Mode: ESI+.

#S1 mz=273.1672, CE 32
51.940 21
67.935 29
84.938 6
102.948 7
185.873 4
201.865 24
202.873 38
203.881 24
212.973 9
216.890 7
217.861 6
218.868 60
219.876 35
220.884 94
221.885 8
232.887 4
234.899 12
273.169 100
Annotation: Likely inorganic or metal-containing ion. Estimated probability 0.80. The spectrum may be mixed. tR 18.8 min.

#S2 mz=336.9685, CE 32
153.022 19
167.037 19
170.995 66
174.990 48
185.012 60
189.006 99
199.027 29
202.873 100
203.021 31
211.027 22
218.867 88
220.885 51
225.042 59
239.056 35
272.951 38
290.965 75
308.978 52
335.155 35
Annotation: Likely inorganic or metal-containing ion. A better scan would help confirm this. Estimated probability 0.78. The spectrum may be mixed. tR 18.9 min.

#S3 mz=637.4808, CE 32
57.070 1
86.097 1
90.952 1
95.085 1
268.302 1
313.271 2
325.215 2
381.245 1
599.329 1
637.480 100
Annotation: Low-mass fragments fit 95.085 C7H11+, 86.097 C5H12N+, 57.070 C4H9+. Commonly read as 86.097 (leucine or isoleucine immonium), though other structures fit. tR 18.9 min.

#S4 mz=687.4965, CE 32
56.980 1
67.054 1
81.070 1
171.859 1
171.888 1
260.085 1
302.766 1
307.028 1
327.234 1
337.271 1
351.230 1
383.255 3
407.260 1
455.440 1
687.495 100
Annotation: The ion is C43H68NaO5+. This ion alone may not settle the call. tR 18.9 min.

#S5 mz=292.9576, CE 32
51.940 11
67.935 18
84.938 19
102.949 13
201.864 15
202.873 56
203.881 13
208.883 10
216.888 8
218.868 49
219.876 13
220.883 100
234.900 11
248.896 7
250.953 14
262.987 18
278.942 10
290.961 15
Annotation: Likely inorganic or metal-containing ion. Estimated probability 0.80. tR 18.9 min.

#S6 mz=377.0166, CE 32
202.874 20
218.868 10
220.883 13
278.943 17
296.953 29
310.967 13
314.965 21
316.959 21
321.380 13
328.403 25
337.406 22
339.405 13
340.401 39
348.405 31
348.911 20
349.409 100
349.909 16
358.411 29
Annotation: Likely inorganic or metal-containing ion. A better scan would help confirm this. Estimated probability 0.78. The spectrum may be mixed. tR 18.9 min.

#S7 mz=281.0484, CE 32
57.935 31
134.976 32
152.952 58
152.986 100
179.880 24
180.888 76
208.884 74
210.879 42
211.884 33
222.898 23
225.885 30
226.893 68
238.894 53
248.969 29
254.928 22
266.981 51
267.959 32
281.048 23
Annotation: Likely inorganic or metal-containing ion. Estimated probability 0.80. tR 18.9 min.

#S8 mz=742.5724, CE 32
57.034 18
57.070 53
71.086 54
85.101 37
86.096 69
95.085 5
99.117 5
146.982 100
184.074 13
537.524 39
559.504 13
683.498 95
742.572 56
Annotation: Likely formula C40H82NO7P ([M+Na]+, ion C40H82NNaO7P+). Estimated probability 0.86. tR 18.9 min.
Peak assignments: 742.572 C40H82NNaO7P+ precursor | 683.498 C37H73NaO7P+ (loss of C3H9N) | 537.524 C35H69O3+ | 146.982 C2H5NaO4P+ | 99.117 C7H15+ | 95.085 C7H11+ | 86.096 C5H12N+ | 85.101 C6H13+ | 71.086 C5H11+ | 57.070 C4H9+ | 57.034 C3H5O+

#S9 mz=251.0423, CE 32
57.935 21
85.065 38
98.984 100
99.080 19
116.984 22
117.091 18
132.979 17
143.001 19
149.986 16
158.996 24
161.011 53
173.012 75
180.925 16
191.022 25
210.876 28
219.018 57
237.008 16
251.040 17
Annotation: Low-mass fragments fit 99.080 C6H11O+, 85.065 C5H9O+. The spectrum may be mixed. tR 18.9 min.

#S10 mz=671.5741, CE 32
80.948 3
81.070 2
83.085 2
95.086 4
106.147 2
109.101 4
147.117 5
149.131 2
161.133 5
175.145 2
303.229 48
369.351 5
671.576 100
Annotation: Tentatively the lipid CE 18:2 (C45H76O2, [M+Na]+). Estimated probability 0.57. tR 18.9 min.
Peak assignments: 671.576 C45H76NaO2+ precursor | 369.351 C27H45+ | 303.229 C18H32NaO2+ | 161.133 C12H17+ | 147.117 C11H15+ | 109.101 C8H13+ | 95.086 C7H11+

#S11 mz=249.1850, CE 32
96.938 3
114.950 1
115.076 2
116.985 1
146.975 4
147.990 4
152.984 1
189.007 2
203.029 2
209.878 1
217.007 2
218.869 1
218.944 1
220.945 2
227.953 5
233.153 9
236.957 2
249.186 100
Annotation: Low-mass fragments fit 115.076 C6H11O2+. The spectrum may be mixed. tR 18.9 min.

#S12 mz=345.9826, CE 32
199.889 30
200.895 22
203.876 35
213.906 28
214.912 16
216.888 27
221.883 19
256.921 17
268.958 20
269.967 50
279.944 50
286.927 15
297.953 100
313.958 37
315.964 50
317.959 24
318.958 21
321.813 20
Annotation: Likely inorganic or metal-containing ion. Estimated probability 0.80. tR 19.0 min.

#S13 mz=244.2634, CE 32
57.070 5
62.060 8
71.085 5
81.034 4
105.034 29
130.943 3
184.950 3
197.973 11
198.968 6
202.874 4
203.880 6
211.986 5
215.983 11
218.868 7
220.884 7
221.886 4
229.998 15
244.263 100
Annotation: Likely formula C15H33NO ([M+H]+, ion C15H34NO+). The spectrum may be mixed. tR 19.0 min.

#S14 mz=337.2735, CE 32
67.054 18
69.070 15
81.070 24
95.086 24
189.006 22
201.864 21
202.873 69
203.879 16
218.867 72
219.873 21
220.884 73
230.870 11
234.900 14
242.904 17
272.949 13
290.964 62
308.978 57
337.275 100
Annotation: The ion is C21H37O3+. A better scan would help confirm this. Much of the strong signal is not assigned to this ion. The spectrum may be mixed. tR 19.0 min.

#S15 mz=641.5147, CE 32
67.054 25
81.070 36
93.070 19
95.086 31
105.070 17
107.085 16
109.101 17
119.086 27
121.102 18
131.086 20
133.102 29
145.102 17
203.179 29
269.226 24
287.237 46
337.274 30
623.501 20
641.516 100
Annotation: Ion formula probably C41H69O5+. tR 19.0 min.
Peak assignments: 641.516 C41H69O5+ precursor | 337.274 C21H37O3+ | 287.237 C20H31O+ | 269.226 C20H29+ | 203.179 C15H23+ | 145.102 C11H13+ | 133.102 C10H13+ | 131.086 C10H11+ | 121.102 C9H13+ | 119.086 C9H11+ | 109.101 C8H13+ | 107.085 C8H11+ | 105.070 C8H9+ | 95.086 C7H11+ | 93.070 C7H9+ | 81.070 C6H9+ | 67.054 C5H7+

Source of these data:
Organism or sample type: Homo sapiens
Acquired on: Thermo Q Exactive HF-X Orbitrap
Preparation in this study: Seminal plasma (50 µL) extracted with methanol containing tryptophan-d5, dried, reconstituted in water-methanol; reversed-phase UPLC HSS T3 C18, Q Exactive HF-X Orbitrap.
Material: NIST SRM 1950 blood plasma
Run type: standard
This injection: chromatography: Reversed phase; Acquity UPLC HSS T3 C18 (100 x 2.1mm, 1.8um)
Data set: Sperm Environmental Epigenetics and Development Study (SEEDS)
